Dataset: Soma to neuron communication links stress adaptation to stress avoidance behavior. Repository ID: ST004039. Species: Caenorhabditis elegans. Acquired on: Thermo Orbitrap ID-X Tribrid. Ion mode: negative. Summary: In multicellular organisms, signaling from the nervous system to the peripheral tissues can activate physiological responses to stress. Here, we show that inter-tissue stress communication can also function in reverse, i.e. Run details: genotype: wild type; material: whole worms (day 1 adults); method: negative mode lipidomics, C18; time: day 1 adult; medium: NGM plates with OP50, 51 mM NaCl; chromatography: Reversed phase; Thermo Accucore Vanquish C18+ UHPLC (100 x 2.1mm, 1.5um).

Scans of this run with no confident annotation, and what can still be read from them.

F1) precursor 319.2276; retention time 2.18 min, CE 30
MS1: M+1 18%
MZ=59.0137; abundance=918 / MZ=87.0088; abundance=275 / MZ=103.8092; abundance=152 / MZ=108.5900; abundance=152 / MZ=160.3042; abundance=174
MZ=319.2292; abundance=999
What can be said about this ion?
Ion C20H31O3-, likely [M-H]- of C20H32O3; structure open.
Peaks:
59.0137 C2H3O2-
87.0088 C3H3O3-
319.2292 C20H31O3- (precursor)

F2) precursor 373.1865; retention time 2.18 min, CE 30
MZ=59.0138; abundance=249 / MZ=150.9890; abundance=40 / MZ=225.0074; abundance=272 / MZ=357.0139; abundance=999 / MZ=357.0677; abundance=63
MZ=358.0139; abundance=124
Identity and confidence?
Ion formula probably C18H29O8-. A better scan would help confirm this. Much of the strong signal is not assigned to this ion. The spectrum may be mixed.

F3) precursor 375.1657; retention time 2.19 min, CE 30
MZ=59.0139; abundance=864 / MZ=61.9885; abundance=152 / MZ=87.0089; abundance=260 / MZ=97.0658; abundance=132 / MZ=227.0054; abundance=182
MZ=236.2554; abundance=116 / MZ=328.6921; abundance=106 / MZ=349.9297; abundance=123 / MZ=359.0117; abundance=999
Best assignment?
Ion formula probably C17H27O9-. A better scan would help confirm this. Much of the strong signal is not assigned to this ion. The spectrum may be mixed.

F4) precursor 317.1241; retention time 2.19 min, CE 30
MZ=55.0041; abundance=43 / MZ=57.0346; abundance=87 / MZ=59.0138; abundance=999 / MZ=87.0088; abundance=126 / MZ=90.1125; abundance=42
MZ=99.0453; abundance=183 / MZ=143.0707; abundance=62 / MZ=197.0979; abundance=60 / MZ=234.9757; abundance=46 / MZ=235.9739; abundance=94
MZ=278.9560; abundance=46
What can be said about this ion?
The ion is C14H21O8-. A better scan would help confirm this. The spectrum may be mixed.
Peaks:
57.0346 C3H5O-
59.0138 C2H3O2-
87.0088 C3H3O3-
99.0453 C5H7O2-
143.0707 C7H11O3-

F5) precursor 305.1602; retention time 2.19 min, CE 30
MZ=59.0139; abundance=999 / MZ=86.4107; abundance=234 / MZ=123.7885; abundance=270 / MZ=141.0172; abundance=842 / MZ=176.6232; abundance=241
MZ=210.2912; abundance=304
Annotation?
Ion formula probably C14H25O7-. A better scan would help confirm this. Much of the strong signal is not assigned to this ion. The spectrum may be mixed.

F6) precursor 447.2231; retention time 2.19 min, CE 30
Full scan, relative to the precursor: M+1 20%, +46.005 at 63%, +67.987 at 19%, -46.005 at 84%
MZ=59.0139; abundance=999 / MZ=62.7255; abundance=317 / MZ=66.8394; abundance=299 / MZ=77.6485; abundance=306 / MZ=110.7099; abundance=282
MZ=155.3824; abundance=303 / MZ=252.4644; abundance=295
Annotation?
The ion is C21H35O10-. A better scan would help confirm this. Much of the strong signal is not assigned to this ion.

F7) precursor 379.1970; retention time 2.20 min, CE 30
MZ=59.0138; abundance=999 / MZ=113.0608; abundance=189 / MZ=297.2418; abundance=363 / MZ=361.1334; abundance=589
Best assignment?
Ion formula probably C17H31O9-. A better scan would help confirm this. The spectrum may be mixed.
Peaks:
59.0138 C2H3O2-
113.0608 C6H9O2-

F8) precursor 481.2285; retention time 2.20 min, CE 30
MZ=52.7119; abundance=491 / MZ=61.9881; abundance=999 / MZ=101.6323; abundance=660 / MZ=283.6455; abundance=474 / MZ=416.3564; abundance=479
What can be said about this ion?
Ion formula probably C21H37O12-. Another ion of the same compound would help confirm this. Much of the strong signal is not assigned to this ion. The spectrum may be mixed.

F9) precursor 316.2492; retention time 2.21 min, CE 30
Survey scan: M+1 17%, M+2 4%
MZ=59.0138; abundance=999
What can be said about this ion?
Ion C17H34NO4-, likely [M-H]- of C17H35NO4; structure open. A better scan would help confirm this.
Peaks:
59.0138 C2H3O2-

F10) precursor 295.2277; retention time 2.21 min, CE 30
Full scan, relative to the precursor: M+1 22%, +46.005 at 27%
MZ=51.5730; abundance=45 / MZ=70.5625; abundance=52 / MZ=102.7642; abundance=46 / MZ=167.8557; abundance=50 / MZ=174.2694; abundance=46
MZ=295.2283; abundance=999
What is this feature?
The ion is C18H31O3-. A better scan would help confirm this.

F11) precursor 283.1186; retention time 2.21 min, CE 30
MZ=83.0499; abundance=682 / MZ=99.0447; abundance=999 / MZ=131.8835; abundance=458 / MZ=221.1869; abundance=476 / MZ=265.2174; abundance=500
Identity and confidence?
Ion formula probably C14H19O6-. The spectrum may be mixed.
Peaks:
83.0499 C5H7O-
99.0447 C5H7O2-

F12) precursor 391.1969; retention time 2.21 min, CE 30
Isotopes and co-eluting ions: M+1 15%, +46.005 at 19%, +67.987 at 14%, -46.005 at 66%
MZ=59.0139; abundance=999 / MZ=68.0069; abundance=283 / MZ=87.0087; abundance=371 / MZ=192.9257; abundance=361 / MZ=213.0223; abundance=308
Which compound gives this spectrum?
Ion formula probably C18H31O9-.
Peaks:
59.0139 C2H3O2-
87.0087 C3H3O3-

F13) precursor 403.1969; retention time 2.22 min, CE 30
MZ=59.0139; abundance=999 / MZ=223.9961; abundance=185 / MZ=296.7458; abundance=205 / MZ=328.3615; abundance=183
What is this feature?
Ion formula probably C19H31O9-. The spectrum may be mixed.
Peaks:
59.0139 C2H3O2-

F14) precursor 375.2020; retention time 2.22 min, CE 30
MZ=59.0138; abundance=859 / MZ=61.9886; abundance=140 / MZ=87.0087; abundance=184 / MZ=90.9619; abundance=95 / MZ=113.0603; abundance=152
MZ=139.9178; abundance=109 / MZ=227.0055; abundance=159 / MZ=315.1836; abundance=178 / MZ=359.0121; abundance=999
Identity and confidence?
The ion is C18H31O8-. A better scan would help confirm this. Much of the strong signal is not assigned to this ion. The spectrum may be mixed.

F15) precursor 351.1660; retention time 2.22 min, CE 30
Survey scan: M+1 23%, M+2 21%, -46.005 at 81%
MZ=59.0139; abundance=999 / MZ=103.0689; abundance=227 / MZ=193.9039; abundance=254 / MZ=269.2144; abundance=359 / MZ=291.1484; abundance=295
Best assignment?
Ion formula probably C15H27O9-. A better scan would help confirm this.

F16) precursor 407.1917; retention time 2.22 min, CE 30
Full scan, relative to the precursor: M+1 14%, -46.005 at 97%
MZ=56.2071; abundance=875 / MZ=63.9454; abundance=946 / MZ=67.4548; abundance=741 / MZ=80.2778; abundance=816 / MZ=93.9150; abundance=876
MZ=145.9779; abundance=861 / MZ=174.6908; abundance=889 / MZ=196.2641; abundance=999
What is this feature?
Ion formula probably C18H31O10-. A better scan would help confirm this. Much of the strong signal is not assigned to this ion.

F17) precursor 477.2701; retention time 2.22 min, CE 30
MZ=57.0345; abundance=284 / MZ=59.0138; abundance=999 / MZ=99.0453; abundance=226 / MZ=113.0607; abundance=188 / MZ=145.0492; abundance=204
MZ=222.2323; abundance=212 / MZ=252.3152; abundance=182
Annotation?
Ion formula probably C23H41O10-. Another ion of the same compound would help confirm this. The spectrum may be mixed.
Peaks:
57.0345 C3H5O-
59.0138 C2H3O2-
99.0453 C5H7O2-
113.0607 C6H9O2-

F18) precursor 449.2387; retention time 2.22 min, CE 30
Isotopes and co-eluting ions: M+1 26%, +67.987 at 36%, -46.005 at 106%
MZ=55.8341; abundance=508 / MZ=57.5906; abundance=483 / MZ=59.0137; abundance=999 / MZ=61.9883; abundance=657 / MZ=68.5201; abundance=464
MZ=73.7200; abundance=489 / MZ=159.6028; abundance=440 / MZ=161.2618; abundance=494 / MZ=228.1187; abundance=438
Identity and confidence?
Ion formula probably C21H37O10-. Another ion of the same compound would help confirm this. Much of the strong signal is not assigned to this ion.

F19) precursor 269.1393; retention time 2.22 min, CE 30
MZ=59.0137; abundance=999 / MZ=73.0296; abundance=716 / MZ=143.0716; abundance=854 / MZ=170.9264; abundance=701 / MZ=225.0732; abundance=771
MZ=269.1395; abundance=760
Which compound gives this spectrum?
Ion formula probably C14H21O5-. The spectrum may be mixed.
Peaks:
59.0137 C2H3O2-
73.0296 C3H5O2-
143.0716 C7H11O3-
269.1395 C14H21O5- (precursor)

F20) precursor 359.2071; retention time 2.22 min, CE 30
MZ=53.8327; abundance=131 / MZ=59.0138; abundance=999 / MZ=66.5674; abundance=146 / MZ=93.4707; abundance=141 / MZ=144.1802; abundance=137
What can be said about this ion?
The ion is C18H31O7-. A better scan would help confirm this. The spectrum may be mixed.
Peaks:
59.0138 C2H3O2-

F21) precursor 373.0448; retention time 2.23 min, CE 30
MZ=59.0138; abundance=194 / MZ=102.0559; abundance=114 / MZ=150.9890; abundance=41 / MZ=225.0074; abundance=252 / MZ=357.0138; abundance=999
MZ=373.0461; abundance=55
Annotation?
Ranked ion formulas (unconfirmed): C15H18ClN2O3S2- (score 0.21, explains 92%); C14H18N2O4PS2- (score 0.09, explains 92%).

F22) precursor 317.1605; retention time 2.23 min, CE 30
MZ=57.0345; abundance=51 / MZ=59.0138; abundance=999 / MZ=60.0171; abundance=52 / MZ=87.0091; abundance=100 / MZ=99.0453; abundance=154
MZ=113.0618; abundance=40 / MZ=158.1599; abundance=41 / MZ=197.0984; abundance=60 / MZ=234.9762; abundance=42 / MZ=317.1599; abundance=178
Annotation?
Ion formula probably C15H25O7-. The spectrum may be mixed.
Peaks:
57.0345 C3H5O-
59.0138 C2H3O2-
87.0091 C3H3O3-
99.0453 C5H7O2-
317.1599 C15H25O7- (precursor)

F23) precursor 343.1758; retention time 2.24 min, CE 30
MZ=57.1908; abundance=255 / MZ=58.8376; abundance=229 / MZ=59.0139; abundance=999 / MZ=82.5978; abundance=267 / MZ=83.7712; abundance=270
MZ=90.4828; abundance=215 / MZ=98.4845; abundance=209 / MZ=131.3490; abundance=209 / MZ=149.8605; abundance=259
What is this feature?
The ion is C17H27O7-. A better scan would help confirm this. Much of the strong signal is not assigned to this ion. The spectrum may be mixed.

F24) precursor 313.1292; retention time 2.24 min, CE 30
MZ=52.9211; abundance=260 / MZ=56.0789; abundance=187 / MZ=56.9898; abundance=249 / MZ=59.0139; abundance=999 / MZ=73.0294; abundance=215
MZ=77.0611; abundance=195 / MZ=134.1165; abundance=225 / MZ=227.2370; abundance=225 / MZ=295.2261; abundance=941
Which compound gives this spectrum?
Ion formula probably C15H21O7-. A better scan would help confirm this. The spectrum may be mixed.

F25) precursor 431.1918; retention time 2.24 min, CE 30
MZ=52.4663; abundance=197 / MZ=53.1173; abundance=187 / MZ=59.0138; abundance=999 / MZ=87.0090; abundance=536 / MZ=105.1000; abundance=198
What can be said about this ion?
The ion is C20H31O10-. The spectrum may be mixed.
Peaks:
59.0138 C2H3O2-
87.0090 C3H3O3-
